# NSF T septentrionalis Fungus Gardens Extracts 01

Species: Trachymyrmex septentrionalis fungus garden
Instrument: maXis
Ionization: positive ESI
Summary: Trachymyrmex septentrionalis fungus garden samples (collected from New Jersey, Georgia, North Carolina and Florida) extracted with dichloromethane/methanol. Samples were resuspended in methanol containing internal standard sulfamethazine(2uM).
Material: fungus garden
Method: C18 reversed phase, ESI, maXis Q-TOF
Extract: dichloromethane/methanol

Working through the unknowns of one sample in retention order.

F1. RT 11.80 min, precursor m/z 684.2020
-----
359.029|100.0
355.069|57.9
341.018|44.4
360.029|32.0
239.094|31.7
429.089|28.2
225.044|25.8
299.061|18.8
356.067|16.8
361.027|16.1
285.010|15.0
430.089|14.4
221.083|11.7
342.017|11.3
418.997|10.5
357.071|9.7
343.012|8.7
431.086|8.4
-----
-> Reads as siloxane background ion.

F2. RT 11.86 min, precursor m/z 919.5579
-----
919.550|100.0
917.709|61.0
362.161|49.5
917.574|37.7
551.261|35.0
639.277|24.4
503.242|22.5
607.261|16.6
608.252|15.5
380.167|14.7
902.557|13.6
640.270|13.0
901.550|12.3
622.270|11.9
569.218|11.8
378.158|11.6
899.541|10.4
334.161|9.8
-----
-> Neutral losses: H2O to 901.550. No confident formula. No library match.

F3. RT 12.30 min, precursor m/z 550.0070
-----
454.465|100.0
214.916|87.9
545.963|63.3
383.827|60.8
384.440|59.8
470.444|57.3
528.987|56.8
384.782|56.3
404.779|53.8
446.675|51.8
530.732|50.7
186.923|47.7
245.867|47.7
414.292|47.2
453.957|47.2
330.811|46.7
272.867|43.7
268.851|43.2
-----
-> Reads as inorganic or metal-containing ion.

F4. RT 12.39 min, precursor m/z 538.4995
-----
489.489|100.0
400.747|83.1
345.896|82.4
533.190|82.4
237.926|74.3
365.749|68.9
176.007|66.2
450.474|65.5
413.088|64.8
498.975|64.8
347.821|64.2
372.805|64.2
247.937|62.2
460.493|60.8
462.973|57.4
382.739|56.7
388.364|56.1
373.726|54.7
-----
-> Reads as inorganic or metal-containing ion.

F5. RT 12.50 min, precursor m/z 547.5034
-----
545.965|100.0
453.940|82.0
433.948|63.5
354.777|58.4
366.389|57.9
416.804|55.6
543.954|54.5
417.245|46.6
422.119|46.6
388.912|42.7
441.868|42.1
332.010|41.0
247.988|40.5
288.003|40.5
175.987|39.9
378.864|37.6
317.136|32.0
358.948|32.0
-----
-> Reads as inorganic or metal-containing ion.

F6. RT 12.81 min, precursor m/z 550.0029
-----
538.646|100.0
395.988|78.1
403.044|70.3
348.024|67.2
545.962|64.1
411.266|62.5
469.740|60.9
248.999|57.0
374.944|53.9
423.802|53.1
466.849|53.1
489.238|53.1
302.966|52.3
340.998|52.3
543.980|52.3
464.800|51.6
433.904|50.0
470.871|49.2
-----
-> Reads as inorganic or metal-containing ion.

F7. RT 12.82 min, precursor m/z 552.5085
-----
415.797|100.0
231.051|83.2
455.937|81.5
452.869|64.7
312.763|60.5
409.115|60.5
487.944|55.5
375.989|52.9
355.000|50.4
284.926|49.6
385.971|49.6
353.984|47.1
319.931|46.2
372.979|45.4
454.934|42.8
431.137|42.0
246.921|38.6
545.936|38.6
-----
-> Reads as inorganic or metal-containing ion.
